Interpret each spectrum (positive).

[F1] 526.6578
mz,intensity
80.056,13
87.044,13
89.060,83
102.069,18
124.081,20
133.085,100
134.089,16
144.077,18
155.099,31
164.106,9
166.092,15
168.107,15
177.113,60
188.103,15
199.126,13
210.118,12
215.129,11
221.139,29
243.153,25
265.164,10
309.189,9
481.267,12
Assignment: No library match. Formula: undetermined. Fragments with one fitting formula: 144.077 C5H10N3O2+, 89.060 C4H9O2+, 87.044 C4H7O2+. Often a marker: 89.060 (polyethylene glycol unit); isomers are possible. Observed at 3.8 min.

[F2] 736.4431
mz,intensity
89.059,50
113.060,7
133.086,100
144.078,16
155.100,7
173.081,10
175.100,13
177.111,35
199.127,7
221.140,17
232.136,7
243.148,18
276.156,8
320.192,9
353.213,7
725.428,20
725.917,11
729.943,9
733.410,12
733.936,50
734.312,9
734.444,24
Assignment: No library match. Formula: undetermined. Fragments with one fitting formula: 173.081 C8H13O4+, 113.060 C6H9O2+, 89.059 C4H9O2+. Often a marker: 89.059 (polyethylene glycol unit); isomers are possible. Observed at 3.8 min.

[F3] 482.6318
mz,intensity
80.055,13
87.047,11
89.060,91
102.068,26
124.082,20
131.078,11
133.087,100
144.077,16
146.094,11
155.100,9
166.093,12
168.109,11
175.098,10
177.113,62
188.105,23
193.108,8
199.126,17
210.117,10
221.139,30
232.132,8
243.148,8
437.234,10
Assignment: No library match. Formula: undetermined. Fragments with one fitting formula: 144.077 C5H10N3O2+, 89.060 C4H9O2+. Often a marker: 89.060 (polyethylene glycol unit); isomers are possible. Observed at 3.7 min.

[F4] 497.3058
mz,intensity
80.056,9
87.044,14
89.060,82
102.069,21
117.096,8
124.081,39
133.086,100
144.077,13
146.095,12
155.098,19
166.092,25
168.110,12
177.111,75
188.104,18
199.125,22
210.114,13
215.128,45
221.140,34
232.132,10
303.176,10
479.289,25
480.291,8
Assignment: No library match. Formula: undetermined. Fragments with one fitting formula: 144.077 C5H10N3O2+, 89.060 C4H9O2+, 87.044 C4H7O2+. Often a marker: 89.060 (polyethylene glycol unit); isomers are possible. Observed at 3.8 min.

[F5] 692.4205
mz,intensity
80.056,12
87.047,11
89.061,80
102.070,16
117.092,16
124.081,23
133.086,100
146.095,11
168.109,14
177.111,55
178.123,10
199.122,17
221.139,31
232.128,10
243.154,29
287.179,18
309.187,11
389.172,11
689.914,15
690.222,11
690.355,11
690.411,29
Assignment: Tentative composition C34H62NO13+. This scan alone may not settle the call. Observed at 3.7 min.

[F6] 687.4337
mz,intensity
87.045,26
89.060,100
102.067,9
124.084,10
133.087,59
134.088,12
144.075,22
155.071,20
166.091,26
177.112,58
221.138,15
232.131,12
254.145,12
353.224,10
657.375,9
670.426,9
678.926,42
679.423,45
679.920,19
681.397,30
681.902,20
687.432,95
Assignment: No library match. Formula: undetermined. Fragments with one fitting formula: 155.071 C8H11O3+, 89.060 C4H9O2+. Often a marker: 89.060 (polyethylene glycol unit); isomers are possible. Observed at 3.7 min.

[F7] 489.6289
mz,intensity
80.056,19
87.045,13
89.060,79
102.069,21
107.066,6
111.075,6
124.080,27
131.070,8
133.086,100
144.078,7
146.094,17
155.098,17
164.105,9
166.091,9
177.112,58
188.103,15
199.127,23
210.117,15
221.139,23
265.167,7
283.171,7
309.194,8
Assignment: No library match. Formula: undetermined. Fragments with one fitting formula: 131.070 C6H11O3+, 89.060 C4H9O2+. Often a marker: 89.060 (polyethylene glycol unit); isomers are possible. Observed at 3.8 min.

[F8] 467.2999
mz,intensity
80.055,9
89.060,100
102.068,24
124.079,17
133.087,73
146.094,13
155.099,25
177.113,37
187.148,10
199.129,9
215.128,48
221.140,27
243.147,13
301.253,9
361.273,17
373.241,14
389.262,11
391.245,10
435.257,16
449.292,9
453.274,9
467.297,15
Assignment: Tentative composition C26H43O7+. (p = 0.65). Observed at 3.7 min.
Peak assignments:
  m/z 467.297 C26H43O7+ precursor
  m/z 449.292 C26H41O6+ (H2O lost)
  m/z 361.273 C23H37O3+
  m/z 301.253 C21H33O+
  m/z 215.128 C11H19O4+
  m/z 187.148 C14H19+

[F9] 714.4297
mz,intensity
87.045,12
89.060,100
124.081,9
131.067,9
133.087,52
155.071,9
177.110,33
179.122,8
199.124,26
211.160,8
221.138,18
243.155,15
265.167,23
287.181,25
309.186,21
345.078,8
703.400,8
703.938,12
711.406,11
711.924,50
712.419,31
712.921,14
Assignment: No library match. Formula: undetermined. Fragments with one fitting formula: 89.060 C4H9O2+. Often a marker: 89.060 (polyethylene glycol unit); isomers are possible. Observed at 3.7 min.

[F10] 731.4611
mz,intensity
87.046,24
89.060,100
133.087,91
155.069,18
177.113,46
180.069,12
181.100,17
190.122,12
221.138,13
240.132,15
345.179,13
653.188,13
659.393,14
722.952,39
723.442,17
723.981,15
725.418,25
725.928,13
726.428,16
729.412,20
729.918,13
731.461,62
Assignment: Tentative composition C38H67O13+. This scan alone may not settle the call. Observed at 3.8 min.

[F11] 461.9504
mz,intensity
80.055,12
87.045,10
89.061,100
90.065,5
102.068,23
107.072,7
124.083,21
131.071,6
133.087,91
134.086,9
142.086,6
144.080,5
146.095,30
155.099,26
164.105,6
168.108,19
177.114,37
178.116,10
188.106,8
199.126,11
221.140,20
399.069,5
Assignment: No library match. Formula: undetermined. Fragments with one fitting formula: 131.071 C6H11O3+. Observed at 3.7 min.

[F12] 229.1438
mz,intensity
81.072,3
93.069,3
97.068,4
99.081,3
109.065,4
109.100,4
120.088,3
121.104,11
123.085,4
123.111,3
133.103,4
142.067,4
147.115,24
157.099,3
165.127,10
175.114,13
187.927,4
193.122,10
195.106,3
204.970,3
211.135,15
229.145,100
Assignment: Likely formula C12H20O4 ([M+H]+, ion C12H21O4+). Observed at 3.8 min.

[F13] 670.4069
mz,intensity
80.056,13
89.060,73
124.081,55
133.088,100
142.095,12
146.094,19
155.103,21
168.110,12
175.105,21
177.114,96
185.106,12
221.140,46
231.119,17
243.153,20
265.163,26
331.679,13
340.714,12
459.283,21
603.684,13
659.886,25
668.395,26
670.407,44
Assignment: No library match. Formula: undetermined. Fragments with one fitting formula: 89.060 C4H9O2+. Often a marker: 89.060 (polyethylene glycol unit); isomers are possible. Observed at 3.7 min.

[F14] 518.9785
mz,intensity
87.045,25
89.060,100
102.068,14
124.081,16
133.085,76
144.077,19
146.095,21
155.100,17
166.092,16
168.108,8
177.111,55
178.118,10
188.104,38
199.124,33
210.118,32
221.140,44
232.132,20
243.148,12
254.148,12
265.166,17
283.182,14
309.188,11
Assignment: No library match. Formula: undetermined. Fragments with one fitting formula: 144.077 C5H10N3O2+, 89.060 C4H9O2+. Often a marker: 89.060 (polyethylene glycol unit); isomers are possible. Observed at 3.8 min.

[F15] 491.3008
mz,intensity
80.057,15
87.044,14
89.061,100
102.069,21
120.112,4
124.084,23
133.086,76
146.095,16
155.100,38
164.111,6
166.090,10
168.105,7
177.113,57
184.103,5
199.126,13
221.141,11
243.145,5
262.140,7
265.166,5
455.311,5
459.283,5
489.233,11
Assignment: Tentative composition C28H43O7+. This ion alone may not settle the call. (p = 0.68). Observed at 3.8 min.
Peak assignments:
  m/z 265.166 C12H25O6+
  m/z 87.044 C4H7O2+

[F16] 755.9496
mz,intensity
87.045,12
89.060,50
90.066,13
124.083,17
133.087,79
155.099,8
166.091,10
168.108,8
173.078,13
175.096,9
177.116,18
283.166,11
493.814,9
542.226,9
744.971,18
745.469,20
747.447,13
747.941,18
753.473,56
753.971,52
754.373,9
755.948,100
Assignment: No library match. Formula: undetermined. Fragments with one fitting formula: 89.060 C4H9O2+, 87.045 C4H7O2+. Often a marker: 89.060 (polyethylene glycol unit); isomers are possible. Observed at 3.8 min.

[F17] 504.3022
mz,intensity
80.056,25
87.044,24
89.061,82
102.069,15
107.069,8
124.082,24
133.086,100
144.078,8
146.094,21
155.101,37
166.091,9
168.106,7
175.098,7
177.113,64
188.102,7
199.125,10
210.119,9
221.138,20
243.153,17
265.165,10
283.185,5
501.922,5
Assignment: Tentative composition C21H46NO12+. This scan alone may not settle the call. (p = 0.80). Observed at 3.8 min.
Peak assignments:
  m/z 265.165 C12H25O6+
  m/z 221.138 C10H21O5+
  m/z 177.113 C8H17O4+
  m/z 175.098 C8H15O4+
  m/z 89.061 C4H9O2+
  m/z 87.044 C4H7O2+

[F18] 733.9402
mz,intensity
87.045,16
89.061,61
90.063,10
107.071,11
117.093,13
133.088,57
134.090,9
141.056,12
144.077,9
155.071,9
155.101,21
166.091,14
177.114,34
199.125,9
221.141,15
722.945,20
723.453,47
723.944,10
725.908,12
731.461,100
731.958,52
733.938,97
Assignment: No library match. Formula: undetermined. Fragments with one fitting formula: 155.071 C8H11O3+, 144.077 C5H10N3O2+, 107.071 C4H11O3+. Observed at 3.7 min.

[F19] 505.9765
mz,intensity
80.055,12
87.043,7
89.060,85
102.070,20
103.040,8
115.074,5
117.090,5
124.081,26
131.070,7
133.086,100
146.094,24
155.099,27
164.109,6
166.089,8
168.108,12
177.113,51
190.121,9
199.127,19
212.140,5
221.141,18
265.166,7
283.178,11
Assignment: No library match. Formula: undetermined. Fragments with one fitting formula: 89.060 C4H9O2+. Often a marker: 89.060 (polyethylene glycol unit); isomers are possible. Observed at 3.8 min.

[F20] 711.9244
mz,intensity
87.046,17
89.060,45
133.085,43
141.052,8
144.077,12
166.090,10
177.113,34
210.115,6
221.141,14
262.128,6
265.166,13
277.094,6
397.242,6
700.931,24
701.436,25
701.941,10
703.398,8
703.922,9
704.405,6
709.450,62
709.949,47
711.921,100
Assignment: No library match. Formula: undetermined. Fragments with one fitting formula: 144.077 C5H10N3O2+, 89.060 C4H9O2+. Often a marker: 89.060 (polyethylene glycol unit); isomers are possible. Observed at 3.7 min.

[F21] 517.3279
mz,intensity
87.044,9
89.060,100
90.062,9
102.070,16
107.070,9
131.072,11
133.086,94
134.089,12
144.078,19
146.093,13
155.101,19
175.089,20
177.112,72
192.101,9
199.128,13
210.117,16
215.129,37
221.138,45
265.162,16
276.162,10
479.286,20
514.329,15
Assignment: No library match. Formula: undetermined. Fragments with one fitting formula: 107.070 C4H11O3+, 89.060 C4H9O2+, 87.044 C4H7O2+. Often a marker: 89.060 (polyethylene glycol unit); isomers are possible. Observed at 3.8 min.

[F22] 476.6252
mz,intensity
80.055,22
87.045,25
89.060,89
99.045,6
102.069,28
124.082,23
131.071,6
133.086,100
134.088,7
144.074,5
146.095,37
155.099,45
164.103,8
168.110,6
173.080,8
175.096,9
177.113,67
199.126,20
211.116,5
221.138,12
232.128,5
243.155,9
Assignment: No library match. Formula: undetermined. Fragments with one fitting formula: 99.045 C5H7O2+, 89.060 C4H9O2+. Often a marker: 89.060 (polyethylene glycol unit); isomers are possible. Observed at 3.7 min.

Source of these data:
Source: Homo sapiens
Acquired on: maXis impact HD
Method: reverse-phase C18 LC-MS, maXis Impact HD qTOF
Material: stool (fecal swab)
Extract: 90% ethanol-water
Dataset: American Gut Phase 1 - Metabolomics
Accession: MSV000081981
